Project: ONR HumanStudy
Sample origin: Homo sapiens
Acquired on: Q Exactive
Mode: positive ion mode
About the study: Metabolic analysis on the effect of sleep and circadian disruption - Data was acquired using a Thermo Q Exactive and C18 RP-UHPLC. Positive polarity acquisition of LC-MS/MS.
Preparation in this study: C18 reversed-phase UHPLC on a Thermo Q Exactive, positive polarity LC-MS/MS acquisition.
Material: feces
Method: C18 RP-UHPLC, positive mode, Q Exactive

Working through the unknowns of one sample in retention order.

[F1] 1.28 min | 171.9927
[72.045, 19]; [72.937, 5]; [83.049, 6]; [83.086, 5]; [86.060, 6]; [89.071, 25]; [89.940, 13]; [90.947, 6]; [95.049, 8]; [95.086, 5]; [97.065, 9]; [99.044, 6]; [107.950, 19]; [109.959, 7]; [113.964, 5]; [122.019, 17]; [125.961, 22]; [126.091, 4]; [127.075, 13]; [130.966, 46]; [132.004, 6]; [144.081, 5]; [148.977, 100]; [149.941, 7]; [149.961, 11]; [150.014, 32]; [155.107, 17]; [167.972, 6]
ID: Likely inorganic or metal-containing ion. This scan alone may not settle the call. (p = 0.78)

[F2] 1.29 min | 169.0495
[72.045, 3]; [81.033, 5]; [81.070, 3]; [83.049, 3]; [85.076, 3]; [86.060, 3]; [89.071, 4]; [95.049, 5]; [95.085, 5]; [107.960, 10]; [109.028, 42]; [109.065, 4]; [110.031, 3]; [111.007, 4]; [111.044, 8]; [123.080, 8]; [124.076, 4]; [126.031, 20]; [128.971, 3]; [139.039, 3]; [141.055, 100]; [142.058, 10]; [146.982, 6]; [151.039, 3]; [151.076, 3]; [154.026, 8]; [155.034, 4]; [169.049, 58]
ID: Likely formula C8H8O4 ([M+H]+, ion C8H9O4+). (p = 0.81).
Structure candidates for C8H8O4 [M+H]+, most likely first: 2,6-Dimethoxyquinone, COC1=CC(=O)C=C(OC)C1=O: 30% | 2,5-Dimethoxy-1,4-benzoquinone, COC1=CC(=O)C(OC)=CC1=O: 17% | 4,5-dimethoxycyclohexa-3,5-diene-1,2-dione, COC1=CC(=O)C(=O)C=C1OC: 9% | 3,5-dimethoxycyclohexa-3,5-diene-1,2-dione, COC1=CC(=O)C(=O)C(OC)=C1: 5% | something else: 39%
Fragment ions: 81.033 = C5H5O+ (loss of C3H4O3) | 95.049 = C6H7O+ (loss of C2H2O3) | 109.028 = C6H5O2+ (loss of C2H4O2) | 111.007 = C5H3O3+ (loss of C3H6O) | 111.044 = C6H7O2+ (loss of C2H2O2) | 141.055 = C7H9O3+ (loss of CO) | 155.034 = C7H7O4+ (loss of CH2) | 169.049 = C8H9O4+ precursor

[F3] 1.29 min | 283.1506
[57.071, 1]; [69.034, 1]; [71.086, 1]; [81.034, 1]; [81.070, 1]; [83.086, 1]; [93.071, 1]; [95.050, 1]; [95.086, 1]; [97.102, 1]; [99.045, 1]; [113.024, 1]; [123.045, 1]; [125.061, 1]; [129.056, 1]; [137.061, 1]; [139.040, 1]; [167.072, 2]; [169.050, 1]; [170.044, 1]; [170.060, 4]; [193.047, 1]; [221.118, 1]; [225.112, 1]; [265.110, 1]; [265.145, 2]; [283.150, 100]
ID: By mass alone: 125.061 C7H9O2+, 123.045 C7H7O2+, 97.102 C7H13+, 95.086 C7H11+, 93.071 C7H9+, 83.086 C6H11+, 81.070 C6H9+, 71.086 C5H11+, 69.034 C4H5O+, 57.071 C4H9+. No formula scored well. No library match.

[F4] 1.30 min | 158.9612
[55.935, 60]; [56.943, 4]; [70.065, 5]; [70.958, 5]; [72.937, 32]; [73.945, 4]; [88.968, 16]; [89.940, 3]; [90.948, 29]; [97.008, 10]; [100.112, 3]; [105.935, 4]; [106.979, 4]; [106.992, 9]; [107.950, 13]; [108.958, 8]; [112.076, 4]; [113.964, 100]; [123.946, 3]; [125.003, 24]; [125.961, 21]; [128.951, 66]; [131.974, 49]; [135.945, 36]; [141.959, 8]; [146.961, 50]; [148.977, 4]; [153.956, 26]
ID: Likely inorganic or metal-containing ion. (p = 0.80)

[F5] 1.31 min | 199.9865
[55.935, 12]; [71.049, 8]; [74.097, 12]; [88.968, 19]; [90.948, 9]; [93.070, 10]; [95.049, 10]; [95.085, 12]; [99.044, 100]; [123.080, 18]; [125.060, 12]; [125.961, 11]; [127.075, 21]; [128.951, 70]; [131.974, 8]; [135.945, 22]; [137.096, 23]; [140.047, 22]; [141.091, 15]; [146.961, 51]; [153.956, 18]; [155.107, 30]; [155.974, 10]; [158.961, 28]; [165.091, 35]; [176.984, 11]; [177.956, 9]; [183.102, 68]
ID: Reads as iron adduct ion (FeC5H8N2O3+). (p = 0.96)

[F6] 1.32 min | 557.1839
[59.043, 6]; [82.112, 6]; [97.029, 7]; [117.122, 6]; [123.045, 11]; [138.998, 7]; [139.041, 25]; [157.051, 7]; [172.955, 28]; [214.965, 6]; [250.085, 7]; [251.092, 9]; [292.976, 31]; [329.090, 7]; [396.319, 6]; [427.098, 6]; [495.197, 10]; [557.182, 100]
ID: By mass alone: 123.045 C7H7O2+, 97.029 C5H5O2+. No formula scored well. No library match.

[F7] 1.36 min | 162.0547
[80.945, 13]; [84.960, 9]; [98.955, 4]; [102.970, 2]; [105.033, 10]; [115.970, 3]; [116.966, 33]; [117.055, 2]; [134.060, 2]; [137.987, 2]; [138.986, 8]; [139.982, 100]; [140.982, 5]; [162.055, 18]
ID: The ion is C9H8NO2+. This scan alone may not settle the call. Much of the strong signal is not assigned to this ion.

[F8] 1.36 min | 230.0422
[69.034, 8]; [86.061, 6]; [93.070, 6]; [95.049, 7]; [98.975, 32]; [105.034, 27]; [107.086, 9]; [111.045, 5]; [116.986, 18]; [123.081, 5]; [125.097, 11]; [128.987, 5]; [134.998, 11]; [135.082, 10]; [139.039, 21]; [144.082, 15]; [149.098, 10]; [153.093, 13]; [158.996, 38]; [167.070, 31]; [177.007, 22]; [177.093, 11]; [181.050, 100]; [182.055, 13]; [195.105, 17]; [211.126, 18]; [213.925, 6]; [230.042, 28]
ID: By mass alone: 86.061 C4H8NO+. No formula scored well. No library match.

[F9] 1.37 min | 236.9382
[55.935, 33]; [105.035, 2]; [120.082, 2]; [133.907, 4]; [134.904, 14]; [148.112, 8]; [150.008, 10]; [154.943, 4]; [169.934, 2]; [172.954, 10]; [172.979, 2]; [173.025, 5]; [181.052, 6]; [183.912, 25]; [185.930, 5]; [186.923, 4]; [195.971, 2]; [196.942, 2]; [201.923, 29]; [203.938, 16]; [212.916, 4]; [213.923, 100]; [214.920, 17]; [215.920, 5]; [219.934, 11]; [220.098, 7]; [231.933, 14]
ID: Likely inorganic or metal-containing ion. (p = 0.80)

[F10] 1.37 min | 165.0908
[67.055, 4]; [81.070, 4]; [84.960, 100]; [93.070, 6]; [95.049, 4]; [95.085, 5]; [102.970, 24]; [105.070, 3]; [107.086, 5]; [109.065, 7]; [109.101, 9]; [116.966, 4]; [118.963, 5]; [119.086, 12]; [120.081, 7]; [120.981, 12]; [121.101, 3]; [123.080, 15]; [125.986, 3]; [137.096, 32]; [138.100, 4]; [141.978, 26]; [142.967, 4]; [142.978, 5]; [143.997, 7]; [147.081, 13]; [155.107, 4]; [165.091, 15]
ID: The ion is C10H13O2+. Possibly formed in the source. Much of the strong signal is not assigned to this ion.

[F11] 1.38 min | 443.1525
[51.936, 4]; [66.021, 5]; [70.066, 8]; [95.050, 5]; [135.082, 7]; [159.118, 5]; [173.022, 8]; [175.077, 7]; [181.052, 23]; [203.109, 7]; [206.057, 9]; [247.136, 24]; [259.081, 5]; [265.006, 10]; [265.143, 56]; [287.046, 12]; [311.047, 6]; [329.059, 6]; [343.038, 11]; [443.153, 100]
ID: By mass alone: 159.118 C12H15+, 95.050 C6H7O+, 70.066 C4H8N+. No formula scored well. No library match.

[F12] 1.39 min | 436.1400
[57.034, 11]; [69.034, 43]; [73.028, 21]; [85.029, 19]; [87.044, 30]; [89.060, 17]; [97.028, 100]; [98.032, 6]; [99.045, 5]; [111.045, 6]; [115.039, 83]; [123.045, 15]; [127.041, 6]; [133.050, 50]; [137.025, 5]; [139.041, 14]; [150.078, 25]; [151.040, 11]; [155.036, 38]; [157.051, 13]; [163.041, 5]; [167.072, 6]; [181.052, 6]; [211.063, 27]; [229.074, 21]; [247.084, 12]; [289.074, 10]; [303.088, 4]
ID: By mass alone: 115.039 C5H7O3+, 89.060 C4H9O2+, 87.044 C4H7O2+, 85.029 C4H5O2+, 73.028 C3H5O2+, 57.034 C3H5O+. Ranked ion formulas (unconfirmed): C24H22NO7+ 0.33. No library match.

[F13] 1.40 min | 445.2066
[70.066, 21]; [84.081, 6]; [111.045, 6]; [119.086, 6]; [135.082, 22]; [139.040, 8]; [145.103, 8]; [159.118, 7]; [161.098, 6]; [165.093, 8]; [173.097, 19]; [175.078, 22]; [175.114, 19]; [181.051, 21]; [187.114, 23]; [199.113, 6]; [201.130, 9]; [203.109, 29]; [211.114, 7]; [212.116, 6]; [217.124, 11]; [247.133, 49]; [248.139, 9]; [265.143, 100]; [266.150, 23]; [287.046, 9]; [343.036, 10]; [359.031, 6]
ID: Losses from the precursor: C6H12O6 to 265.143. By mass alone: 159.118 C12H15+, 119.086 C9H11+, 84.081 C5H10N+, 70.066 C4H8N+. No formula scored well. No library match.

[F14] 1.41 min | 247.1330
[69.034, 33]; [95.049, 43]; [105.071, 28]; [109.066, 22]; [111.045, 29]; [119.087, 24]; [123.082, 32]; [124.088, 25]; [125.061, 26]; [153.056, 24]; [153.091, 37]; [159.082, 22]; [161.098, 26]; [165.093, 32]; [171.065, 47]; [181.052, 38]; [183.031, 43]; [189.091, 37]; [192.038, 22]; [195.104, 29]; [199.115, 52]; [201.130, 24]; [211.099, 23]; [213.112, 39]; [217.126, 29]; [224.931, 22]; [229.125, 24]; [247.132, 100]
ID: By mass alone: 123.082 C8H11O+, 111.045 C6H7O2+, 109.066 C7H9O+, 105.071 C8H9+. No formula scored well. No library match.

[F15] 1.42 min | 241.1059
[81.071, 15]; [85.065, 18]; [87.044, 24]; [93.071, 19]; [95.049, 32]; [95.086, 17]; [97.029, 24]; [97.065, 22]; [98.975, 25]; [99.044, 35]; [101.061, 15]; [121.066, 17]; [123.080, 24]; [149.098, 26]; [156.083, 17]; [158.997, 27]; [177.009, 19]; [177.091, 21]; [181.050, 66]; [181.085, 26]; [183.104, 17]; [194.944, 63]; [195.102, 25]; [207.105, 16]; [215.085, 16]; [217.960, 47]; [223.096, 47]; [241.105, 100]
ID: Ion formula probably C12H17O5+. (p = 0.60).
Fragment ions: 81.071 = C6H9+ | 85.065 = C5H9O+ | 87.044 = C4H7O2+ | 93.071 = C7H9+ | 95.049 = C6H7O+ | 95.086 = C7H11+ | 97.029 = C5H5O2+ | 97.065 = C6H9O+ | 99.044 = C5H7O2+ | 101.061 = C5H9O2+ | 121.066 = C8H9O+ | 123.080 = C8H11O+ | 177.091 = C11H13O2+ (loss of CH2O2 + H2O) | 181.050 = C9H9O4+ (loss of C3H8O) | 181.085 = C10H13O3+ (loss of C2H4O2) | 195.102 = C11H15O3+ (loss of CH2O2) | 223.096 = C12H15O4+ (loss of H2O) | 241.105 = C12H17O5+ precursor

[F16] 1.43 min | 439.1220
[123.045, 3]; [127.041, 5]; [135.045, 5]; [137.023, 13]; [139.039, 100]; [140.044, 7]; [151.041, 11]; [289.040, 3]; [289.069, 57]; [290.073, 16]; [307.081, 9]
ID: Ranked ion formulas (unconfirmed): C14H24N4O10P+ 0.09. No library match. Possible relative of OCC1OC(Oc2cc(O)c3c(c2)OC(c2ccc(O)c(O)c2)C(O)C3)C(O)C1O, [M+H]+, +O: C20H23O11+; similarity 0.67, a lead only.

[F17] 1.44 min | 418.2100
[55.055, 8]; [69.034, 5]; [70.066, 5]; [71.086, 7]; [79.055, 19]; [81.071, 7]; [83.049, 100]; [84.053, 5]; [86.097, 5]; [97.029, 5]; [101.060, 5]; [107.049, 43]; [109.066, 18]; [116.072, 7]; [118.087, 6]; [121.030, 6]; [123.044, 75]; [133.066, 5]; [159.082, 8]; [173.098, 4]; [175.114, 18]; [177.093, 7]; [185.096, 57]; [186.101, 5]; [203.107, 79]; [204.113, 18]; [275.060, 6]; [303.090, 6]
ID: By mass alone: 118.087 C5H12NO2+, 116.072 C5H10NO2+, 109.066 C7H9O+, 86.097 C5H12N+, 81.071 C6H9+, 79.055 C6H7+, 71.086 C5H11+, 55.055 C4H7+. No formula scored well. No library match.

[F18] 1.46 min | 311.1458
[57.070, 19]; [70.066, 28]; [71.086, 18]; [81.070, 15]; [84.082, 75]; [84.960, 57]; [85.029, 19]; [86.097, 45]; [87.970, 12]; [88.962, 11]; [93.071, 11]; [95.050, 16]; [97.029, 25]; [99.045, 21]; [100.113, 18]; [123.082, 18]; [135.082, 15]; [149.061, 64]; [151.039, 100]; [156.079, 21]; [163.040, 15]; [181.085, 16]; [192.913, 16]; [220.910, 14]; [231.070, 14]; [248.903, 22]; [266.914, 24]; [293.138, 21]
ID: By mass alone: 100.113 C6H14N+, 99.045 C5H7O2+, 93.071 C7H9+, 86.097 C5H12N+, 85.029 C4H5O2+, 84.082 C5H10N+, 81.070 C6H9+, 71.086 C5H11+, 70.066 C4H8N+, 57.070 C4H9+. No formula scored well. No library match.

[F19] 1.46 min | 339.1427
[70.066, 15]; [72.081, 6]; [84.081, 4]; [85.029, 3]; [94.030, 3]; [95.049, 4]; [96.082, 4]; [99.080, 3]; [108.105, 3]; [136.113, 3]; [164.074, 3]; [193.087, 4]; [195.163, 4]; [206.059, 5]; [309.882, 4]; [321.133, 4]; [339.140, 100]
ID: Losses from the precursor: H2O to 321.133, C6H10O4 to 193.087. By mass alone: 136.113 C9H14N+, 96.082 C6H10N+, 94.030 C5H4NO+, 85.029 C4H5O2+, 84.081 C5H10N+, 72.081 C4H10N+, 70.066 C4H8N+. No formula scored well. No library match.
